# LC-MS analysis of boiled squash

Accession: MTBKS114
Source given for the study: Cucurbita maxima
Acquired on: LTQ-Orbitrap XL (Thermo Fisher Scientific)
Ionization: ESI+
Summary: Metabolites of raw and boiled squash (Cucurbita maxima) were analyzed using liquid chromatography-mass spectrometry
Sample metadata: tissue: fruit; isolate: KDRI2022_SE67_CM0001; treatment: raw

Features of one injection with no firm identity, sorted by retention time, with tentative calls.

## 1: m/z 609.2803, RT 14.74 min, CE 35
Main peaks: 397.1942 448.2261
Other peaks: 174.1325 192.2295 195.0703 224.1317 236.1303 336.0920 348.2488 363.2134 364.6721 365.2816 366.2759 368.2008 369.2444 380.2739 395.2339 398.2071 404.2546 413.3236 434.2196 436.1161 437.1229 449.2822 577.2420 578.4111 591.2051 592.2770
[M+H]+ of C33H40N2O9; best candidate, uncertain: Reserpine, COC(=O)C1C2CC3c4[nH]c5cc(OC)ccc5c4CCN3CC2CC(OC(=O)c2cc(OC)c(OC)c(OC)c2)C1OC. This scan alone may not settle the call.
Annotated peaks: 368.2008: C26H26NO+; 448.2261: C31H30NO2+; 449.2822: C28H37N2O3+
Chance of each structure for C33H40N2O9 [M+H]+: 0.51 Reserpine, COC(=O)C1C2CC3c4[nH]c5cc(OC)ccc5c4CCN3CC2CC(OC(=O)c2cc(OC)c(OC)c(OC)c2)C1OC; 0.12 Methoserpidine, COC(=O)C1C2CC3c4[nH]c5ccc(OC)cc5c4CCN3CC2CC(OC(=O)c2cc(OC)c(OC)c(OC)c2)C1OC; 0.37 something else

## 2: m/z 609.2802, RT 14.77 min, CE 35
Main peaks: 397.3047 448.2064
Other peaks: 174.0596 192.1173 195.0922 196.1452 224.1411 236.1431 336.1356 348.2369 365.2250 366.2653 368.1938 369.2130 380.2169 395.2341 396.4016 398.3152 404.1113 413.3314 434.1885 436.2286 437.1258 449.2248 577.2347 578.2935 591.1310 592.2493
[M+H]+ of C33H40N2O9; best candidate, uncertain: Reserpine, COC(=O)C1C2CC3c4[nH]c5cc(OC)ccc5c4CCN3CC2CC(OC(=O)c2cc(OC)c(OC)c(OC)c2)C1OC. This scan alone may not settle the call.
Annotated peaks: 195.0922: C13H11N2+; 236.1431: C17H18N+; 436.2286: C30H30NO2+
Chance of each structure for C33H40N2O9 [M+H]+: 0.56 Reserpine, COC(=O)C1C2CC3c4[nH]c5cc(OC)ccc5c4CCN3CC2CC(OC(=O)c2cc(OC)c(OC)c(OC)c2)C1OC; 0.10 Methoserpidine, COC(=O)C1C2CC3c4[nH]c5ccc(OC)cc5c4CCN3CC2CC(OC(=O)c2cc(OC)c(OC)c(OC)c2)C1OC; 0.34 something else

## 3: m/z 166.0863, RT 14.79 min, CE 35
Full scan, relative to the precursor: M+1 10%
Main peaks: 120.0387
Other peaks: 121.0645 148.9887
Best ion formula, uncertain: C9H12NO2+. This scan alone may not settle the call. Some main peaks are unassigned, so the spectrum may be mixed.

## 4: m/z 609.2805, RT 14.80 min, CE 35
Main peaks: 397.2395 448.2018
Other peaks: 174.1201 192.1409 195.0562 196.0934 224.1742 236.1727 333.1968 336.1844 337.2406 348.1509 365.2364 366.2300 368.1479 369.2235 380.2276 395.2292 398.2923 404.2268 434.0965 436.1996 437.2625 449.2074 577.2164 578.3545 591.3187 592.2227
[M+H]+ of C33H40N2O9; best candidate, uncertain: Reserpine, COC(=O)C1C2CC3c4[nH]c5cc(OC)ccc5c4CCN3CC2CC(OC(=O)c2cc(OC)c(OC)c(OC)c2)C1OC.
Annotated peaks: 195.0562: C12H7N2O+; 368.1479: C21H22NO5+
Chance of each structure for C33H40N2O9 [M+H]+: 0.62 Reserpine, COC(=O)C1C2CC3c4[nH]c5cc(OC)ccc5c4CCN3CC2CC(OC(=O)c2cc(OC)c(OC)c(OC)c2)C1OC; 0.38 something else

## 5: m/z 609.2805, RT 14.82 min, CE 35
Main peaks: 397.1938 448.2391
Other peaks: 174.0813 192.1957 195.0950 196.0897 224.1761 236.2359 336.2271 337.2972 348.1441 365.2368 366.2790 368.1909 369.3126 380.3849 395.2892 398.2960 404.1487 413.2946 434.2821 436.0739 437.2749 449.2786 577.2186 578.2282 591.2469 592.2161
[M+H]+ of C33H40N2O9; best candidate, uncertain: Reserpine, COC(=O)C1C2CC3c4[nH]c5cc(OC)ccc5c4CCN3CC2CC(OC(=O)c2cc(OC)c(OC)c(OC)c2)C1OC. This scan alone may not settle the call.
Annotated peaks: 236.2359: C16H30N+; 366.2790: C25H36NO+; 368.1909: C15H30NO9+; 449.2786: C28H37N2O3+
Chance of each structure for C33H40N2O9 [M+H]+: 0.50 Reserpine, COC(=O)C1C2CC3c4[nH]c5cc(OC)ccc5c4CCN3CC2CC(OC(=O)c2cc(OC)c(OC)c(OC)c2)C1OC; 0.12 Methoserpidine, COC(=O)C1C2CC3c4[nH]c5ccc(OC)cc5c4CCN3CC2CC(OC(=O)c2cc(OC)c(OC)c(OC)c2)C1OC; 0.38 something else

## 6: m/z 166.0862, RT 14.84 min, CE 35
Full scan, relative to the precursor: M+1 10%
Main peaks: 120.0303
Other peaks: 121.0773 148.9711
Ion formula C9H12NO2+; adduct and structure open. This scan alone may not settle the call. Some main peaks are unassigned, so the spectrum may be mixed.

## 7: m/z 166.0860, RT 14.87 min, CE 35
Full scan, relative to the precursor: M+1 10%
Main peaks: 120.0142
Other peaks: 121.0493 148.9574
Best ion formula, uncertain: C9H12NO2+. This scan alone may not settle the call. Some main peaks are unassigned, so the spectrum may be mixed.

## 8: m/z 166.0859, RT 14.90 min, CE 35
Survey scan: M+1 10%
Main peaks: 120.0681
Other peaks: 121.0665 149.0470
Best ion formula, uncertain: C9H12NO2+. This scan alone may not settle the call. Some main peaks are unassigned, so the spectrum may be mixed.

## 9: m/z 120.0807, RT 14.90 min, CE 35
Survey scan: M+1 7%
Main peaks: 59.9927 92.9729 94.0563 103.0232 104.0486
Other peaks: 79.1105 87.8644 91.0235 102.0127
Best ion formula, uncertain: C8H10N+. May be an in-source fragment. Some main peaks are unassigned, so the spectrum may be mixed.

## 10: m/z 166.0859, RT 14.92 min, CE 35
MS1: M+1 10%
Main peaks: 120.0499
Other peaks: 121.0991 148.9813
Best ion formula, uncertain: C9H12NO2+. This scan alone may not settle the call. Some main peaks are unassigned, so the spectrum may be mixed.

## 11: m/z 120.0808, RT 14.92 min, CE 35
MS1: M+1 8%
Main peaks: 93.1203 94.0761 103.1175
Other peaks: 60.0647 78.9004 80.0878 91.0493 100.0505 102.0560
Best ion formula, uncertain: C8H10N+. May be an in-source fragment. Some main peaks are unassigned, so the spectrum may be mixed.

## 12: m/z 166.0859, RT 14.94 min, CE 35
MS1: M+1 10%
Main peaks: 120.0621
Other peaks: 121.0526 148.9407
Ion formula C9H12NO2+; adduct and structure open. This scan alone may not settle the call. Some main peaks are unassigned, so the spectrum may be mixed.

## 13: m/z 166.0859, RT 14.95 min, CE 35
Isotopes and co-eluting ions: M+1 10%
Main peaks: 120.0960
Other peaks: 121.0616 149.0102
Ion formula C9H12NO2+; adduct and structure open. This scan alone may not settle the call. Some main peaks are unassigned, so the spectrum may be mixed.

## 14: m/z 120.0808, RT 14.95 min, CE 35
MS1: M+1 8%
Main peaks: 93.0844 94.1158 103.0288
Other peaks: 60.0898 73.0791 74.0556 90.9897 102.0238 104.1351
Best ion formula, uncertain: C8H10N+. May be an in-source fragment. Some main peaks are unassigned, so the spectrum may be mixed.

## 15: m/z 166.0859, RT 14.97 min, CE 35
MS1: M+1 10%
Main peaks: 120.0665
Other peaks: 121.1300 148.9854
Best ion formula, uncertain: C9H12NO2+. This scan alone may not settle the call. Some main peaks are unassigned, so the spectrum may be mixed.

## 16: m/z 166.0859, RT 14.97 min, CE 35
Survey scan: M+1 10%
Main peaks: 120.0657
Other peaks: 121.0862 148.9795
Ion formula C9H12NO2+; adduct and structure open. This scan alone may not settle the call. Some main peaks are unassigned, so the spectrum may be mixed.

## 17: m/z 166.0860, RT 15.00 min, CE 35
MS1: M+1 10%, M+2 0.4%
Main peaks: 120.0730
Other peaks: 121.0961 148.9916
Best ion formula, uncertain: C9H12NO2+. This scan alone may not settle the call. Some main peaks are unassigned, so the spectrum may be mixed.

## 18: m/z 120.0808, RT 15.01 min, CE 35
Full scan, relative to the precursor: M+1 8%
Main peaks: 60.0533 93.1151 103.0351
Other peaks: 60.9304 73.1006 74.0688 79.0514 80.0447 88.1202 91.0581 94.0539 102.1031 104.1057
Best ion formula, uncertain: C8H10N+. May be an in-source fragment. Some main peaks are unassigned, so the spectrum may be mixed.

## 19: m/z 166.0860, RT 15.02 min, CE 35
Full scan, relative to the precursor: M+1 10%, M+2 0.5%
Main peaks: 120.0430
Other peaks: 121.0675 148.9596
Ion formula C9H12NO2+; adduct and structure open. This scan alone may not settle the call.
Annotated peaks: 120.0430: C7H6NO+ loss of C2H6O
Chance of each structure for C9H11NO2 [M+H]+: 0.09 benzocaine, CCOC(=O)c1ccc(N)cc1; 0.03 CCOC(=O)Nc1ccccc1; 0.88 something else
